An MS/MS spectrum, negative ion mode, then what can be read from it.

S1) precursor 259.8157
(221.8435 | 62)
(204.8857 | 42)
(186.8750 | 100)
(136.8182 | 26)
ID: Likely inorganic or metal-containing ion. Eluted at 28.5 min. Collision energy 53.

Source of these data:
Source: Mus musculus
Acquired on: Thermo Q Exactive Orbitrap
Time: 4 h after injection
Dose: 3 µg per mouse
Material: duodenum intestinal content
Treatment: intracerebroventricular leptin
Sample metadata: chromatography: HILIC; Merck SeQuant ZIC-HILIC (150 x 2.1 mm, 5 µm); treatment group: Leptin
Title: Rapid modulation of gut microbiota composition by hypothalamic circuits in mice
